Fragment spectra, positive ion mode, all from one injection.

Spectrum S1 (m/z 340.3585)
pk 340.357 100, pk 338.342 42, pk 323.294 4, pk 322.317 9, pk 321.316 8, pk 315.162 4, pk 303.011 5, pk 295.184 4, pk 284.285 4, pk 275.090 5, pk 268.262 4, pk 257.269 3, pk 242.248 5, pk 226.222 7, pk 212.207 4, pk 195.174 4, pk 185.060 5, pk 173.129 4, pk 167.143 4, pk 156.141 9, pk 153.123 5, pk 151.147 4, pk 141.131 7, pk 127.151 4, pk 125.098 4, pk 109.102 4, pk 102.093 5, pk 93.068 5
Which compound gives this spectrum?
Ion formula probably C22H46NO+. This scan alone may not settle the call. Observed at 8.9 min.

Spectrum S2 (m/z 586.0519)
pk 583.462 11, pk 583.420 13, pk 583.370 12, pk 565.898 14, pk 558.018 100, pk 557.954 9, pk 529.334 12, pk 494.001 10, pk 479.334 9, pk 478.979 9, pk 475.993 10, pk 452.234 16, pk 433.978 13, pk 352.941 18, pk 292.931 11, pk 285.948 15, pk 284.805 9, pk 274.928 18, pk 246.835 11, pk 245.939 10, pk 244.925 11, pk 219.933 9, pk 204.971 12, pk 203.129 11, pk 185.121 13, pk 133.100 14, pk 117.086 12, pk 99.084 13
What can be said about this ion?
Ion formula probably C23H18BrN9NaO4+. This scan alone may not settle the call. Observed at 8.6 min.

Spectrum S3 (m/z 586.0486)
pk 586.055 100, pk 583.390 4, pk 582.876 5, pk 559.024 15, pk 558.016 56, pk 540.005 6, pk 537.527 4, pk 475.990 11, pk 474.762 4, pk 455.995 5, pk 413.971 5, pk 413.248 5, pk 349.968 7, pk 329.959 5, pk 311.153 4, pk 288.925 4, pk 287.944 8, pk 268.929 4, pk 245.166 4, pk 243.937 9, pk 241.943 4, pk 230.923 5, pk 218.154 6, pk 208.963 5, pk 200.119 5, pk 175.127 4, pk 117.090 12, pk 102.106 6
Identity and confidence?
Precursor loses C2H4 to 558.016, C2H6O to 540.005. Observed at 8.6 min.

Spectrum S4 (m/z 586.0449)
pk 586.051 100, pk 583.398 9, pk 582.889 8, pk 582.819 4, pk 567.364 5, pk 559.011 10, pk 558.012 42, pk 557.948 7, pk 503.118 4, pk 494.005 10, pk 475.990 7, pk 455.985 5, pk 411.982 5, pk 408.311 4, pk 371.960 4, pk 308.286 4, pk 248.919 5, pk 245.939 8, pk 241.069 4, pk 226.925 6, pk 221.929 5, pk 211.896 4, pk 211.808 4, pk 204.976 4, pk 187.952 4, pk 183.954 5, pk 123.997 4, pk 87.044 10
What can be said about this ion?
Ranked ion formulas (unconfirmed): C15H23N3NaO16P2+ 0.14. Precursor loses C2H4 to 558.012. Small ions: 87.044 C4H7O2+. Observed at 8.7 min.

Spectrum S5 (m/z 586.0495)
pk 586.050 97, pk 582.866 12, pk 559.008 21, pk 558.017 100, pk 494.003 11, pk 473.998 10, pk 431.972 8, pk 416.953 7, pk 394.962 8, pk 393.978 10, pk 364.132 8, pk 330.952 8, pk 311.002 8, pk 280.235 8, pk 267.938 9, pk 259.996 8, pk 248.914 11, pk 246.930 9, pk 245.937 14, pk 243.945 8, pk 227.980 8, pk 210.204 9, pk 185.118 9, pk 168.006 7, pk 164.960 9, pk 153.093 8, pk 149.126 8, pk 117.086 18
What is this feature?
Precursor loses C2H4 to 558.017. Observed at 8.8 min.

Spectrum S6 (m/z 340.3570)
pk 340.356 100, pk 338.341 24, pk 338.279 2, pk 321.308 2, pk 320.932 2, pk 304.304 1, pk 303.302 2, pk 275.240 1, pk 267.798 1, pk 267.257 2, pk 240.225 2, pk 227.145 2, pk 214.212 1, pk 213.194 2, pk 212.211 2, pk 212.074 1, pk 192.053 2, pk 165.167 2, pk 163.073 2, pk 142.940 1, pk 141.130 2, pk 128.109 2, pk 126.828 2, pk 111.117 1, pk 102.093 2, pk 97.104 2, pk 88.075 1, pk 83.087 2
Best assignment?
Ion formula probably C22H46NO+. Observed at 8.9 min.

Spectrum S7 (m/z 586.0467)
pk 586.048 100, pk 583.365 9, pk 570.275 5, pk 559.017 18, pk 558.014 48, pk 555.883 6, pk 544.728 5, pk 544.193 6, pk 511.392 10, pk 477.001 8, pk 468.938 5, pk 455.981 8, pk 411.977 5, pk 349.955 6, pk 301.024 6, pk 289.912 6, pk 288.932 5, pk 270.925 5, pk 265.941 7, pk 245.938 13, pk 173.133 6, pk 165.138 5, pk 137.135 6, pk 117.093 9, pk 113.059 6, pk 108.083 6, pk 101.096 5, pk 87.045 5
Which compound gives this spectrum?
Precursor loses C2H4 to 558.014. Small ions: 173.133 C13H17+, 165.138 C10H17N2+, 101.096 C6H13O+. Observed at 8.5 min.

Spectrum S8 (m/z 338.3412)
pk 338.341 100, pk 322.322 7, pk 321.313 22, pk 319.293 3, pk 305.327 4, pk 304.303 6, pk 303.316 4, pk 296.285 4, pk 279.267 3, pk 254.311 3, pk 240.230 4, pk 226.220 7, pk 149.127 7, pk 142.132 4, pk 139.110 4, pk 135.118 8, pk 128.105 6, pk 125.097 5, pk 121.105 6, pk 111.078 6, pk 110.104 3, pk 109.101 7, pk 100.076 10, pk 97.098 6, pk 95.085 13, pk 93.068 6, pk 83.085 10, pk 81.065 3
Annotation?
Tentatively the lipid FA 22:1 amide (C22H43NO, [M+H]+). Observed at 8.4 min.

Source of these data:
MS platform: maXis
Study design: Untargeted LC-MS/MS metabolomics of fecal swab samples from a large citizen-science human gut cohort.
Sample metadata: run type: blank
Project: AmericanGut3K dataset
MassIVE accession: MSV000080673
